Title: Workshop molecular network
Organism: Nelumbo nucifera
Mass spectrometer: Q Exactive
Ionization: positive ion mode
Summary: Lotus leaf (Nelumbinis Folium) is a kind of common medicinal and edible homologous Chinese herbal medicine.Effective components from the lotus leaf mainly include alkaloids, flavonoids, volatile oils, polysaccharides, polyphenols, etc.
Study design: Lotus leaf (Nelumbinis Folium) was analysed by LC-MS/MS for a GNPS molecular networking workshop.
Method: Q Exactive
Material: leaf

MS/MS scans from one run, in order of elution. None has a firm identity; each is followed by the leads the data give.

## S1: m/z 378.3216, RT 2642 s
55.0550 113 C4H7+
57.0341 32
57.0704 27
69.0340 22
69.0704 26
71.0497 21
73.0654 999 C4H9O+
74.0688 37
81.0702 40 C6H9+
85.0655 39
87.0441 27
89.0602 53
95.0858 40 C7H11+
97.0650 41 C6H9O+
99.0445 41 C5H7O2+
101.0596 28
123.0800 21
145.1217 23
156.0350 23
277.1376 23
289.9480 23
292.8355 20
313.2015 24
Call: Best ion formula, uncertain: C20H44NO5+. (p = 0.58)

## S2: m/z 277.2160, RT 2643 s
55.0549 57 C4H7+
57.0706 246 C4H9+
67.0549 123 C5H7+
69.0704 75 C5H9+
71.0860 52 C5H11+
79.0547 150 C6H7+
81.0703 192 C6H9+
91.0545 51 C7H7+
93.0702 289 C7H9+
95.0859 159 C7H11+
105.0700 57 C8H9+
107.0858 207 C8H11+
109.1013 122 C8H13+
119.0854 71 C9H11+
121.1011 259 C9H13+
123.1167 55 C9H15+
133.1012 85 C10H13+
135.1167 318 C10H15+
147.1167 69 C11H15+
149.0231 999
149.1323 113 C11H17+
179.1062 55 C11H15O2+
219.1740 281 C15H23O+
235.1687 539 C15H23O2+
236.1728 109
263.1637 175
264.1016 100
277.2151 111 precursor
Call: Ion formula C18H29O2+; adduct and structure open. (p = 1.00)

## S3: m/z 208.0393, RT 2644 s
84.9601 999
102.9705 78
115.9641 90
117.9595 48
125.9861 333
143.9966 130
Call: Probably not a sample metabolite as such: calcium adduct ion, CaC7H10N3O2+. (p = 0.80)

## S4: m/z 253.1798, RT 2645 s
55.0548 96 C4H7+
57.0706 510 C4H9+
67.0547 93 C5H7+
69.0704 156 C5H9+
81.0704 201 C6H9+
83.0857 120 C6H11+
94.0653 168
95.0858 184 C7H11+
97.1013 79 C7H13+
98.9845 999
107.0856 98 C8H11+
109.1013 131 C8H13+
118.0651 361
119.0491 577 C8H7O+
119.0598 144
121.1011 102 C9H13+
123.0441 78 C7H7O2+
133.1009 77 C10H13+
135.1164 79 C10H15+
136.0756 104
141.0546 437 C7H9O3+
157.0650 78
179.1061 113 C11H15O2+
195.0905 215
197.1169 740 C11H17O3+
198.1205 106
212.1178 739
251.1632 127
Call: Ion C15H25O3+, likely [M+H]+ of C15H24O3; structure open. (p = 0.74)

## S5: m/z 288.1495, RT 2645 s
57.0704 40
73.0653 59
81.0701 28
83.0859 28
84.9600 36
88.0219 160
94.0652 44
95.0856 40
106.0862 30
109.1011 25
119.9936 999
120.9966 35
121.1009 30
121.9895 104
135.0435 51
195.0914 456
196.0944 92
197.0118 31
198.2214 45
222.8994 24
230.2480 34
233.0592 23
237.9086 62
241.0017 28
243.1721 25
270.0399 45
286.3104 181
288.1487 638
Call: Ion C19H18N3+, likely [M+H]+ of C19H17N3; structure open. Much of the strong signal is not assigned to this ion.

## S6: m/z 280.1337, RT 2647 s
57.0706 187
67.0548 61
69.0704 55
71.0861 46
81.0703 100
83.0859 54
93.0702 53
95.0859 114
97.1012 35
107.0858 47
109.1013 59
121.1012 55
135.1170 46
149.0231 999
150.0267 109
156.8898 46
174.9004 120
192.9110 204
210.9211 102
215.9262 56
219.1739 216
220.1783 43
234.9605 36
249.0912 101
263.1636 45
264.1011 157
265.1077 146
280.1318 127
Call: Neutral losses: CH5N to 249.0912. Fragments with one fitting formula: 121.1012 C9H13+, 109.1013 C8H13+, 95.0859 C7H11+, 93.0702 C7H9+, 83.0859 C6H11+, 81.0703 C6H9+, 69.0704 C5H9+. No formula scored well. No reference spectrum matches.

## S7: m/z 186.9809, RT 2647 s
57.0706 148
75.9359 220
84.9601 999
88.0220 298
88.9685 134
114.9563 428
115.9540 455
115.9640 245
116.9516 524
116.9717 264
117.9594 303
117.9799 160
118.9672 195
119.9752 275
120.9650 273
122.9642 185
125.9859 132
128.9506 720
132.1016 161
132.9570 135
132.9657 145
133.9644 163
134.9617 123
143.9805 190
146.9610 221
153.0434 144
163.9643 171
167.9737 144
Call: Likely inorganic or metal-containing ion. (p = 0.80)

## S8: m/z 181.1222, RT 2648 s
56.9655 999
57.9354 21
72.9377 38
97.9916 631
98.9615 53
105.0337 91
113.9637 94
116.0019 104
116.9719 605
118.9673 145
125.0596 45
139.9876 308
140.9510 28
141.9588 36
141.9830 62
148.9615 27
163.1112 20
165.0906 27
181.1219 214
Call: Best ion formula, uncertain: C11H17O2+. The call may need more than this one scan. Much of the strong signal is not assigned to this ion.

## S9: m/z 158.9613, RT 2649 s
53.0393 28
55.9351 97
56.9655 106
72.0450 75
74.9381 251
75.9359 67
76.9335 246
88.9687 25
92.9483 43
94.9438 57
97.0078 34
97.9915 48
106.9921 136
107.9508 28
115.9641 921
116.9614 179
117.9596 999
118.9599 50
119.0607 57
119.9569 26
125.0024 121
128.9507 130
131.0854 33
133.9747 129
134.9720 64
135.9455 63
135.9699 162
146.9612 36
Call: Likely inorganic or metal-containing ion. (p = 0.80)

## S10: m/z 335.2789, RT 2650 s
55.0548 107 C4H7+
57.0706 280 C4H9+
67.0547 135 C5H7+
69.0702 123 C5H9+
71.0860 335 C5H11+
72.0449 59
79.0547 69 C6H7+
81.0704 279 C6H9+
83.0858 127 C6H11+
84.9601 75
85.1016 227 C6H13+
88.0220 653
89.0601 999
93.0701 143 C7H9+
95.0859 253 C7H11+
99.0806 57 C6H11O+
105.0700 68 C8H9+
107.0855 93 C8H11+
109.1014 104 C8H13+
119.0852 62 C9H11+
121.1014 108 C9H13+
123.1170 93 C9H15+
133.0862 185
133.1012 128 C10H13+
135.1166 114 C10H15+
151.0961 68 C6H15O4+
165.1269 194 C11H17O+
219.1736 70
Call: Best ion formula, uncertain: C18H39O5+. (p = 0.60).
Candidates for C18H38O5 [M+H]+, with the chance of each: 0.07 2-[2-[2-(2-decoxyethoxy)ethoxy]ethoxy]ethanol, CCCCCCCCCCOCCOCCOCCOCCO; 0.04 2-[2-[2-[2-(8-methylnonoxy)ethoxy]ethoxy]ethoxy]ethanol, CC(C)CCCCCCCOCCOCCOCCOCCO; 0.04 2-[2-[2-(2-decan-4-yloxyethoxy)ethoxy]ethoxy]ethanol, CCCCCCC(CCC)OCCOCCOCCOCCO; 0.03 2-[2-[2-[2-(3-methylnonoxy)ethoxy]ethoxy]ethoxy]ethanol, CCCCCCC(C)CCOCCOCCOCCOCCO; 0.82 not listed

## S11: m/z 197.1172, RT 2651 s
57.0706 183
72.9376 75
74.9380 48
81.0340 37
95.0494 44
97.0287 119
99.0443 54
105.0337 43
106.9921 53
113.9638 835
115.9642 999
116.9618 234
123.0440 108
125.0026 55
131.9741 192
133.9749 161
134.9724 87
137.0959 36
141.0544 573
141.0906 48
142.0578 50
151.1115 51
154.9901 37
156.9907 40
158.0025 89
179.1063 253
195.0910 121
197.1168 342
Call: Best ion formula, uncertain: C11H17O3+. The call may need more than this one scan. Much of the strong signal is not assigned to this ion.

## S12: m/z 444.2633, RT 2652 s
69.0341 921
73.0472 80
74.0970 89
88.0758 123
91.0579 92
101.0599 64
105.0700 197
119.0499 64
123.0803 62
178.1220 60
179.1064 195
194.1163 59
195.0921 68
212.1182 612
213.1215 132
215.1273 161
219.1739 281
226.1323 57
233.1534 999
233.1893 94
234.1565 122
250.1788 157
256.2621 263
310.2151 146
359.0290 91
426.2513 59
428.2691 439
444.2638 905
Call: Fragments with one fitting formula: 123.0803 C8H11O+, 105.0700 C8H9+, 101.0599 C5H9O2+, 88.0758 C4H10NO+, 74.0970 C4H12N+, 69.0341 C4H5O+. No formula scored well. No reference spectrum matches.

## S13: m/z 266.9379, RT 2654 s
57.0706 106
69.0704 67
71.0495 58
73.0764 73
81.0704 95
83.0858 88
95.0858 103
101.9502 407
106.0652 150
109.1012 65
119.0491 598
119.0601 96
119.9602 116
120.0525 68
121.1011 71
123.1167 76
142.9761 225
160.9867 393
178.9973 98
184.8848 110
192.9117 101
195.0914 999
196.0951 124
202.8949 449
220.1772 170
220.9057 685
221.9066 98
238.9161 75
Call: No formula scored well. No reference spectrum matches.

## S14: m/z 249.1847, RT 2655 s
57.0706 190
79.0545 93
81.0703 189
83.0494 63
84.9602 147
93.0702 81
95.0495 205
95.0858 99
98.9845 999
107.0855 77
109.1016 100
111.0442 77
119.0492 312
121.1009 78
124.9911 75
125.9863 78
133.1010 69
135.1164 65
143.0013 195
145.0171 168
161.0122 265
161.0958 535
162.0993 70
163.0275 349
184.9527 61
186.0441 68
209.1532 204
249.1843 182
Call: Ion C16H25O2+, likely [M+H]+ of C16H24O2; structure open. Much of the strong signal is not assigned to this ion.

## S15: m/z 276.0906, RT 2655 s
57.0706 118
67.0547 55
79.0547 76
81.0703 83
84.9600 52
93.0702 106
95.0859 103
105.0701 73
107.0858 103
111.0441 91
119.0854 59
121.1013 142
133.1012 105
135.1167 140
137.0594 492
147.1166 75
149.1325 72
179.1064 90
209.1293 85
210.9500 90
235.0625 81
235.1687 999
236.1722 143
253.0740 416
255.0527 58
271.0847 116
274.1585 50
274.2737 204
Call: Fragments with one fitting formula: 147.1166 C11H15+, 135.1167 C10H15+, 133.1012 C10H13+, 121.1013 C9H13+, 119.0854 C9H11+, 111.0441 C6H7O2+, 107.0858 C8H11+, 105.0701 C8H9+, 95.0859 C7H11+, 93.0702 C7H9+, 81.0703 C6H9+, 79.0547 C6H7+, 67.0547 C5H7+. No formula scored well. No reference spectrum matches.

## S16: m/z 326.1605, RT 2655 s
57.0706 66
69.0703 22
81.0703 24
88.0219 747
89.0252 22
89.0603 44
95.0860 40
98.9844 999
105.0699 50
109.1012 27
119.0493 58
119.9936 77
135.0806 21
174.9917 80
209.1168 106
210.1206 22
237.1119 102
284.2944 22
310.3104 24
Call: Ion C17H28NOS2+, likely [M+H]+ of C17H27NOS2; structure open. Much of the strong signal is not assigned to this ion.

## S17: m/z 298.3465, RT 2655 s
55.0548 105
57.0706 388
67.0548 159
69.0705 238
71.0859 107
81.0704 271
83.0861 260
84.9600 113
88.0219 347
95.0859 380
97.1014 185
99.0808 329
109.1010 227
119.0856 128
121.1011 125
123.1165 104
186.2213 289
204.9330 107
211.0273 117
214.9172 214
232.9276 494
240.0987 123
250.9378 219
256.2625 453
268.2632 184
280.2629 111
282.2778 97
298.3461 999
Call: Best ion formula, uncertain: C20H44N+.

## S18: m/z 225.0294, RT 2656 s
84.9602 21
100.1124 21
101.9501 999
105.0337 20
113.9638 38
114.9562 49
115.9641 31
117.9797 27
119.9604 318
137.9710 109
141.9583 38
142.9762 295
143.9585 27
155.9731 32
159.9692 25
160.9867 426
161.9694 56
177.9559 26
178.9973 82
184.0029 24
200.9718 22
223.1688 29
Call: Likely inorganic or metal-containing ion. (p = 0.80)

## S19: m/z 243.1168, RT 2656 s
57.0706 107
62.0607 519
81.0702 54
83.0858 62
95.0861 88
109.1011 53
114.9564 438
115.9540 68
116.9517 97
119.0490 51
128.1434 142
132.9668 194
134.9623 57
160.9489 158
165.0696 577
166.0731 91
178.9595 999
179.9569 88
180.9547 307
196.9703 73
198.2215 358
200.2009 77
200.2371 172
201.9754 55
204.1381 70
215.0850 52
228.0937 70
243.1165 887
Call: Best ion formula, uncertain: C19H15+. The call may need more than this one scan. Much of the strong signal is not assigned to this ion.
